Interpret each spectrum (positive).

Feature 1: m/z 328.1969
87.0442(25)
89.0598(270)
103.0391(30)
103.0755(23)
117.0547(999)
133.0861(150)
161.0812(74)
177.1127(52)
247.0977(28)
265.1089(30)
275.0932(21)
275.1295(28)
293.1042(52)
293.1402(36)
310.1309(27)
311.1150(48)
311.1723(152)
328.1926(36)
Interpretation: [M+NH4]+ of C13H26O8; a weak lead is COC(=O)COCCOCCOCCOCCOCCO or something close to it. (p = 0.52). Retention 3.7 min.
Assigned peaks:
  177.1127 = C8H17O4+
  161.0812 = C7H13O4+
  133.0861 = C6H13O3+
  117.0547 = C5H9O3+
  89.0598 = C4H9O2+
Possible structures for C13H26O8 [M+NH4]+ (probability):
  24% COC(=O)COCCOCCOCCOCCOCCO
  76% not listed

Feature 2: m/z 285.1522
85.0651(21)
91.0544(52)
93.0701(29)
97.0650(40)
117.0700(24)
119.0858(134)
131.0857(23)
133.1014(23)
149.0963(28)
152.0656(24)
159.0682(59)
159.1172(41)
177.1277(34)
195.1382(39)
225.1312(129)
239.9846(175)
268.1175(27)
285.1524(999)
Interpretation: Best ion formula, uncertain: C15H25O3S+. (p = 0.85). Retention 3.7 min.
Assigned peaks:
  285.1524 = precursor
  225.1312 = C13H21OS+ loss of C2H4O2
  195.1382 = C12H19O2+ loss of C3H6OS
  177.1277 = C12H17O+
  159.1172 = C12H15+
  152.0656 = C9H12S+•
  149.0963 = C10H13O+
  133.1014 = C10H13+
  131.0857 = C10H11+
  119.0858 = C9H11+
  117.0700 = C9H9+
  97.0650 = C6H9O+
  93.0701 = C7H9+
  91.0544 = C7H7+
  85.0651 = C5H9O+

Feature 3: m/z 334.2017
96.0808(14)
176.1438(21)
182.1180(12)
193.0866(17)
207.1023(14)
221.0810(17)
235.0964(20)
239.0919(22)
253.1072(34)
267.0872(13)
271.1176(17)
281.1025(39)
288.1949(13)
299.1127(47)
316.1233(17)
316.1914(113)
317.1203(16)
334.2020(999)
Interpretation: Ion C19H28NO4+, likely [M+H]+ of C19H27NO4; structure open. Retention 3.8 min.

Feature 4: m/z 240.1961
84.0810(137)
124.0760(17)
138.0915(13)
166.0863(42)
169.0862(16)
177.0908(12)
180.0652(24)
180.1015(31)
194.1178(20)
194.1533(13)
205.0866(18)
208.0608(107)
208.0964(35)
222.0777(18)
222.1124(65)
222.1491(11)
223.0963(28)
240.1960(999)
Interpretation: Best ion formula, uncertain: C14H26NO2+. This spectrum alone may not be enough to confirm it. Retention 3.8 min.

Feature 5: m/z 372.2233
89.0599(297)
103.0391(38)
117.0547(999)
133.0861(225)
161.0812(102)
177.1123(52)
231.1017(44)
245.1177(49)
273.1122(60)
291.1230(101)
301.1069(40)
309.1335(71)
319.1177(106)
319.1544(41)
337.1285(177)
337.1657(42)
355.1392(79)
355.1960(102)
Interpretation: [M+NH4]+ of C15H30O9; a weak lead is COC(=O)COCCOCCOCCOCCOCCOCCO or something close to it. Class: Carboxylic acids and derivatives. (p = 0.52). Retention 4.0 min.
Assigned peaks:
  355.1960 = C15H31O9+ loss of NH3
  177.1123 = C8H17O4+
  161.0812 = C7H13O4+
  133.0861 = C6H13O3+
  117.0547 = C5H9O3+
  89.0599 = C4H9O2+
Possible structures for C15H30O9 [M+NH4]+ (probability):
  17% COC(=O)COCCOCCOCCOCCOCCOCCO
  4% O=C(O)CCOCCOCCOCCOCCOCCOCCO
  79% not listed

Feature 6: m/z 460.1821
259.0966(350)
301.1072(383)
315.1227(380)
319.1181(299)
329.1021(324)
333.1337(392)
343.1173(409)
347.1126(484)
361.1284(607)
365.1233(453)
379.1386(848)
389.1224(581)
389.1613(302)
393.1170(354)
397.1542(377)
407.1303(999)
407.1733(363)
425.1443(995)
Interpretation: Ion C20H30NO11+, likely [M+NH4]+ of C20H26O11; structure open. (p = 0.97). Retention 4.1 min.
Assigned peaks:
  425.1443 = C20H25O10+ loss of H2O + NH3
  379.1386 = C19H23O8+ loss of CH7NO3
  365.1233 = C18H21O8+ loss of C2H9NO3
  361.1284 = C19H21O7+ loss of CH9NO4
  347.1126 = C18H19O7+
  343.1173 = C19H19O6+
  333.1337 = C18H21O6+
  329.1021 = C18H17O6+
  319.1181 = C17H19O6+
  315.1227 = C18H19O5+
  301.1072 = C17H17O5+

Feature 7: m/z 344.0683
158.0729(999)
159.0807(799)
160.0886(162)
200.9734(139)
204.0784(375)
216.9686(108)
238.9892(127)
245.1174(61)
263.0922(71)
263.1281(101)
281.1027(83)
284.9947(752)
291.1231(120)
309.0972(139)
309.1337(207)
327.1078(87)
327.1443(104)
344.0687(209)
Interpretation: Likely calcium adduct ion: CaC9H22NO8S+. (p = 0.66). Retention 4.1 min.

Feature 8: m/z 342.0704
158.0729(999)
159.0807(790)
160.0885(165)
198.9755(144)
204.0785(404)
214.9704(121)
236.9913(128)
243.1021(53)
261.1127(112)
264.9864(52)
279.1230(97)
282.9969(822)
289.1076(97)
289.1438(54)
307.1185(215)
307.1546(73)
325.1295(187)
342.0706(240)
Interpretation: Best ion formula, uncertain: C15H21BrNO3+. (p = 0.65). Retention 4.2 min.
Assigned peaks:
  342.0706 = precursor
  282.9969 = C12H12BrO3+ loss of C3H9N
  264.9864 = C12H10BrO2+ loss of C3H11NO
  236.9913 = C11H10BrO+
  214.9704 = C8H8BrO2+
  204.0785 = C12H12O3+•
  198.9755 = C8H8BrO+
  160.0885 = C11H12O+•
  159.0807 = C11H11O+
  158.0729 = C11H10O+•

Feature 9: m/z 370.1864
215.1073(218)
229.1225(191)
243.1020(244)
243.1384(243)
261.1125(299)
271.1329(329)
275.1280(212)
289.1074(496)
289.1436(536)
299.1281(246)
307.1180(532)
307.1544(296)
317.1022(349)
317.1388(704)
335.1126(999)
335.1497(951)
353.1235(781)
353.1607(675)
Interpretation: Ion C18H28NO7+, likely [M+NH4]+ of C18H24O7; structure open. (p = 1.00). Retention 4.3 min.
Assigned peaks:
  353.1607 = C18H25O7+ loss of NH3
  335.1497 = C18H23O6+ loss of H2O + NH3
  317.1388 = C18H21O5+ loss of 2 H2O + NH3
  307.1544 = C17H23O5+ loss of CH5NO2
  307.1180 = C16H19O6+ loss of C2H9NO
  299.1281 = C18H19O4+ loss of H9NO3
  289.1436 = C17H21O4+ loss of CH7NO3
  289.1074 = C16H17O5+ loss of C2H11NO2
  275.1280 = C16H19O4+ loss of C2H9NO3
  271.1329 = C17H19O3+ loss of CH9NO4
  261.1125 = C15H17O4+
  243.1384 = C16H19O2+
  243.1020 = C15H15O3+
  229.1225 = C15H17O2+

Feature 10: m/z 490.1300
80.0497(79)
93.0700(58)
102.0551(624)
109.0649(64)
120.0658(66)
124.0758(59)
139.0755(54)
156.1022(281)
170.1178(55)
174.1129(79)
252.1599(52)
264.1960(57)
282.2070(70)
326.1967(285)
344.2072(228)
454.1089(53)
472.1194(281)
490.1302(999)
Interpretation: Formula candidates: C22H29KNO7S+ (93% of fragment height). Neutral losses: H2O to 472.1194. Fragments with one fitting formula: 174.1129 C8H16NO3+, 170.1178 C9H16NO2+, 156.1022 C8H14NO2+, 124.0758 C7H10NO+, 120.0658 C4H10NO3+, 109.0649 C7H9O+, 102.0551 C4H8NO2+, 93.0700 C7H9+, 80.0497 C5H6N+. Retention 4.4 min.

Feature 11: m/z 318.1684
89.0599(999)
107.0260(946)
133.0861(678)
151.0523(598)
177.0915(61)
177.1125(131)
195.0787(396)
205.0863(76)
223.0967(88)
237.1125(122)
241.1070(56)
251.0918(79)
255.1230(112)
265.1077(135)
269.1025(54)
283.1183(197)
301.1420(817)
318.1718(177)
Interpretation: Tentatively OCCOCCOCCOCCOCCOCCCl (C12H25ClO6, [M+NH4]+). (p = 0.56). Retention 4.4 min.
Assigned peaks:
  318.1718 = precursor
  301.1420 = C12H26ClO6+ loss of NH3
  151.0523 = C6H12ClO2+
  133.0861 = C6H13O3+
  107.0260 = C4H8ClO+
  89.0599 = C4H9O2+
Possible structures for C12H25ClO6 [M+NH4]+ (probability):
  56% OCCOCCOCCOCCOCCOCCCl
  44% not listed

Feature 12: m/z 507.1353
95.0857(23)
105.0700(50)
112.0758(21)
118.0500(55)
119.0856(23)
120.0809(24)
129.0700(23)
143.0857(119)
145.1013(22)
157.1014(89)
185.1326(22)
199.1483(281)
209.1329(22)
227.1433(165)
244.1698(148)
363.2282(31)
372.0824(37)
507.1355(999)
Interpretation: Fragments with one fitting formula: 157.1014 C12H13+, 145.1013 C11H13+, 143.0857 C11H11+, 129.0700 C10H9+, 120.0809 C8H10N+, 119.0856 C9H11+, 118.0500 C4H8NO3+, 112.0758 C6H10NO+, 105.0700 C8H9+, 95.0857 C7H11+. Retention 4.4 min.

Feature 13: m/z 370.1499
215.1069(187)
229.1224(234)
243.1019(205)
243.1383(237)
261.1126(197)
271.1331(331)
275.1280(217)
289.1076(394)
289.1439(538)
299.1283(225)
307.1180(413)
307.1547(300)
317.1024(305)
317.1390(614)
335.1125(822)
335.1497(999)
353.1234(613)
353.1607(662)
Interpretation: Ion C17H24NO8+, likely [M+NH4]+ of C17H20O8; structure open. (p = 0.87). Retention 4.6 min.
Assigned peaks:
  353.1234 = C17H21O8+ loss of NH3
  335.1125 = C17H19O7+ loss of H2O + NH3
  317.1024 = C17H17O6+ loss of 2 H2O + NH3
  307.1180 = C16H19O6+ loss of CH5NO2
  289.1076 = C16H17O5+ loss of CH7NO3
  275.1280 = C16H19O4+ loss of CH5NO4
  261.1126 = C15H17O4+
  243.1383 = C16H19O2+
  243.1019 = C15H15O3+
  229.1224 = C15H17O2+
  215.1069 = C14H15O2+

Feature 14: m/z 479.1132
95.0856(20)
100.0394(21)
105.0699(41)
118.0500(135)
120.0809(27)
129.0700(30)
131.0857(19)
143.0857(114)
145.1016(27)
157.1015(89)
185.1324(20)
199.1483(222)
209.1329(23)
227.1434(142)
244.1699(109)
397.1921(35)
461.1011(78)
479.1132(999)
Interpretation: Formula candidates: C21H23N2O9S+ (96% of fragment height). Fragments with one fitting formula: 157.1015 C12H13+, 145.1016 C11H13+, 143.0857 C11H11+, 131.0857 C10H11+, 129.0700 C10H9+, 120.0809 C8H10N+, 118.0500 C4H8NO3+, 105.0699 C8H9+, 100.0394 C4H6NO2+, 95.0856 C7H11+. Retention 4.6 min.

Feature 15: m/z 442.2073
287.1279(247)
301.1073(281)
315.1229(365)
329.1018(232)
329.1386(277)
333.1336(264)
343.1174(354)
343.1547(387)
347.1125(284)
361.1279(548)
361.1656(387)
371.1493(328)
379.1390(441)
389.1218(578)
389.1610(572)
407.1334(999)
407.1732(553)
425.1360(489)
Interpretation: Ion C21H32NO9+, likely [M+NH4]+ of C21H28O9; structure open. (p = 0.92). Retention 4.6 min.
Assigned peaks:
  389.1610 = C21H25O7+ loss of 2 H2O + NH3
  379.1390 = C19H23O8+ loss of C2H9NO
  371.1493 = C21H23O6+ loss of H9NO3
  361.1656 = C20H25O6+ loss of CH7NO3
  361.1279 = C19H21O7+ loss of C2H11NO2
  347.1125 = C18H19O7+ loss of C3H13NO2
  343.1547 = C20H23O5+ loss of CH9NO4
  343.1174 = C19H19O6+ loss of C2H13NO3
  333.1336 = C18H21O6+
  329.1386 = C19H21O5+
  329.1018 = C18H17O6+
  315.1229 = C18H19O5+

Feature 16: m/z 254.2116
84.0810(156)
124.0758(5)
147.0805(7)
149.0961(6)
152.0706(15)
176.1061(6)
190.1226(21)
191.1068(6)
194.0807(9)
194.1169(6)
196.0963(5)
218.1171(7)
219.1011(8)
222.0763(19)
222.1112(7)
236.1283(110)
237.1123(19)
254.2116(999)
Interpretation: Fragments with one fitting formula: 84.0810 C5H10N+. Often a marker: 84.0810 (lysine or pipecolate immonium); isomers are possible. Retention 4.7 min.

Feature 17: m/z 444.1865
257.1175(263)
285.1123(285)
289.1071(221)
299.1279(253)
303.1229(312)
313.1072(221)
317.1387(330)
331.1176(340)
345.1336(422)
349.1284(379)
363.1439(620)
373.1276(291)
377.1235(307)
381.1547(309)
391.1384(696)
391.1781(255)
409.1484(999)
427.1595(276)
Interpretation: Ion C20H30NO10+, likely [M+NH4]+ of C20H26O10; structure open. (p = 0.99). Retention 4.7 min.
Assigned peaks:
  427.1595 = C20H27O10+ loss of NH3
  391.1384 = C20H23O8+ loss of 2 H2O + NH3
  381.1547 = C19H25O8+ loss of CH5NO2
  377.1235 = C19H21O8+ loss of CH9NO2
  363.1439 = C19H23O7+ loss of CH7NO3
  349.1284 = C18H21O7+ loss of C2H9NO3
  345.1336 = C19H21O6+ loss of CH9NO4
  331.1176 = C18H19O6+
  317.1387 = C18H21O5+
  313.1072 = C18H17O5+
  303.1229 = C17H19O5+
  299.1279 = C18H19O4+
  285.1123 = C17H17O4+

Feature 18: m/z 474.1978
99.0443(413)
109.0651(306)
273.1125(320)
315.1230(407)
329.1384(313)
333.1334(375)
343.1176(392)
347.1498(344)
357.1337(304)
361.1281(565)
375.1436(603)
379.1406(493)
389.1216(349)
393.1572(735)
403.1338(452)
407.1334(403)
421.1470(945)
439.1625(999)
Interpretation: Ion C21H32NO11+, likely [M+NH4]+ of C21H28O11; structure open. (p = 0.89). Retention 4.8 min.
Assigned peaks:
  407.1334 = C20H23O9+ loss of CH9NO2
  375.1436 = C20H23O7+ loss of CH9NO4
  361.1281 = C19H21O7+
  357.1337 = C20H21O6+
  347.1498 = C19H23O6+
  343.1176 = C19H19O6+
  333.1334 = C18H21O6+
  329.1384 = C19H21O5+
  315.1230 = C18H19O5+
  109.0651 = C7H9O+
  99.0443 = C5H7O2+

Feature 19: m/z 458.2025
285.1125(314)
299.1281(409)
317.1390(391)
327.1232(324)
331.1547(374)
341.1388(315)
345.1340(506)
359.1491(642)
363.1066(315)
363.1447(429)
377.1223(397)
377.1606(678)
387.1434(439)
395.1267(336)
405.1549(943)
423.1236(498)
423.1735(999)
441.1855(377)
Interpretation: Composition C21H32NO10+; not identified further. (p = 1.00). Retention 4.8 min.
Assigned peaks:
  405.1549 = C21H25O8+ loss of 2 H2O + NH3
  387.1434 = C21H23O7+ loss of H9NO3
  377.1606 = C20H25O7+ loss of CH7NO3
  363.1447 = C19H23O7+ loss of C2H9NO3
  359.1491 = C20H23O6+ loss of CH9NO4
  345.1340 = C19H21O6+
  341.1388 = C20H21O5+
  331.1547 = C19H23O5+
  327.1232 = C19H19O5+
  317.1390 = C18H21O5+
  299.1281 = C18H19O4+

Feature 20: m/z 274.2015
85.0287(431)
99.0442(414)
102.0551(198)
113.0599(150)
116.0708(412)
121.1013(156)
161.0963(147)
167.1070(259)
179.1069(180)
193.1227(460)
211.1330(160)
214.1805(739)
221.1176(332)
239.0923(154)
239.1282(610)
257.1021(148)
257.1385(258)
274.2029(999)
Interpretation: [M+H]+ of C14H27NO4; a weak lead is CCCCCC(CC)NC(C(=O)O)C(C)OC(C)=O or something close to it. (p = 0.52). Retention 5.0 min.
Assigned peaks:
  274.2029 = precursor
  214.1805 = C12H24NO2+ loss of C2H4O2
  211.1330 = C12H19O3+ loss of C2H9NO
  193.1227 = C12H17O2+ loss of C2H11NO2
  179.1069 = C11H15O2+ loss of C3H13NO2
  161.0963 = C11H13O+
  121.1013 = C9H13+
  116.0708 = C5H10NO2+
  113.0599 = C6H9O2+
  102.0551 = C4H8NO2+
  99.0442 = C5H7O2+
  85.0287 = C4H5O2+
Possible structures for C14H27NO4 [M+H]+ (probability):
  14% CCCCCC(CC)NC(C(=O)O)C(C)OC(C)=O
  4% 3-[2-carboxyethyl(octyl)amino]propanoic acid, CCCCCCCCN(CCC(=O)O)CCC(=O)O
  82% not listed

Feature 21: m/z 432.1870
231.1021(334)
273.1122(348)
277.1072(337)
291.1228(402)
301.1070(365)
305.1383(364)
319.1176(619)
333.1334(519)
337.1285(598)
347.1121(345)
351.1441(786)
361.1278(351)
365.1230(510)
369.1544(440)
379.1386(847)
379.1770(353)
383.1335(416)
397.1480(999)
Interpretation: Ion C19H30NO10+, likely [M+NH4]+ of C19H26O10; structure open. (p = 0.93). Retention 5.1 min.
Assigned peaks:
  383.1335 = C18H23O9+ loss of CH7NO
  379.1386 = C19H23O8+ loss of 2 H2O + NH3
  369.1544 = C18H25O8+ loss of CH5NO2
  365.1230 = C18H21O8+ loss of CH9NO2
  361.1278 = C19H21O7+ loss of H9NO3
  351.1441 = C18H23O7+ loss of CH7NO3
  347.1121 = C18H19O7+ loss of CH11NO3
  337.1285 = C17H21O7+ loss of C2H9NO3
  333.1334 = C18H21O6+ loss of CH9NO4
  319.1176 = C17H19O6+
  305.1383 = C17H21O5+
  301.1070 = C17H17O5+
  291.1228 = C16H19O5+
  273.1122 = C16H17O4+
  231.1021 = C14H15O3+

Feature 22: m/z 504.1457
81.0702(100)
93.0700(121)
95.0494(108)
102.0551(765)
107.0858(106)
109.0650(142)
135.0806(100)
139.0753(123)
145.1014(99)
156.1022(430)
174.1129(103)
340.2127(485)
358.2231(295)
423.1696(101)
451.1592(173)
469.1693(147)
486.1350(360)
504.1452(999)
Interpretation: Formula candidates: C21H31NO9PS+ (84% of fragment height). Neutral losses: H2O to 486.1350. Fragments with one fitting formula: 174.1129 C8H16NO3+, 156.1022 C8H14NO2+, 145.1014 C11H13+, 135.0806 C9H11O+, 109.0650 C7H9O+, 107.0858 C8H11+, 102.0551 C4H8NO2+, 95.0494 C6H7O+, 93.0700 C7H9+, 81.0702 C6H9+. Retention 5.1 min.

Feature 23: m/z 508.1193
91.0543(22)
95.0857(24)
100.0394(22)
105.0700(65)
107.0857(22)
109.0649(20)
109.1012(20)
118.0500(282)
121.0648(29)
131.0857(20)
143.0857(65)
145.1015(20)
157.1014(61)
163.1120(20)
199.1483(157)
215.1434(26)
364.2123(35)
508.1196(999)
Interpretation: Fragments with one fitting formula: 163.1120 C11H15O+, 157.1014 C12H13+, 145.1015 C11H13+, 143.0857 C11H11+, 131.0857 C10H11+, 121.0648 C8H9O+, 118.0500 C4H8NO3+, 109.1012 C8H13+, 109.0649 C7H9O+, 107.0857 C8H11+, 105.0700 C8H9+, 100.0394 C4H6NO2+, 95.0857 C7H11+, 91.0543 C7H7+. Retention 5.1 min.

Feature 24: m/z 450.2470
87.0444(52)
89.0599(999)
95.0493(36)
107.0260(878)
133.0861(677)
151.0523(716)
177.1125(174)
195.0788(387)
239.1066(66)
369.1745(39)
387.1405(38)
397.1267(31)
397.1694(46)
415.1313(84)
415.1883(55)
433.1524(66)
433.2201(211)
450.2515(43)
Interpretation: Likely OCCOCCOCCOCCOCCOCCOCCOCCOCCCl (C18H37ClO9, [M+NH4]+). Class: Organooxygen compounds. (p = 0.76). Retention 5.1 min.
Assigned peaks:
  450.2515 = precursor
  433.2201 = C18H38ClO9+ loss of NH3
  195.0788 = C8H16ClO3+
  177.1125 = C8H17O4+
  151.0523 = C6H12ClO2+
  133.0861 = C6H13O3+
  107.0260 = C4H8ClO+
  89.0599 = C4H9O2+
  87.0444 = C4H7O2+
Possible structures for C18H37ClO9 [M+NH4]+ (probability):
  76% OCCOCCOCCOCCOCCOCCOCCOCCOCCCl
  24% not listed

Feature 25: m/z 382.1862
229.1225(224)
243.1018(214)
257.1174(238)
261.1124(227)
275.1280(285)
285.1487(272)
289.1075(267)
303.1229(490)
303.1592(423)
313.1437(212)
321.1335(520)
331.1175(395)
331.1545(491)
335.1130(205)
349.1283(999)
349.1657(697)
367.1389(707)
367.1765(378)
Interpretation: Best ion formula, uncertain: C19H28NO7+. (p = 0.85). Retention 5.1 min.
Assigned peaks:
  321.1335 = C17H21O6+ loss of C2H7NO
  303.1592 = C18H23O4+ loss of CH5NO3
  303.1229 = C17H19O5+ loss of C2H9NO2
  289.1075 = C16H17O5+ loss of C3H11NO2
  285.1487 = C18H21O3+ loss of CH7NO4
  275.1280 = C16H19O4+
  261.1124 = C15H17O4+
  257.1174 = C16H17O3+
  229.1225 = C15H17O2+

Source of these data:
Source given for the study: Ocean Environmental Samples
Acquired on: Q Exactive
Method: Q Exactive LC-MS
Project: 220420 PlumesBlooms EnvMetabOrbi
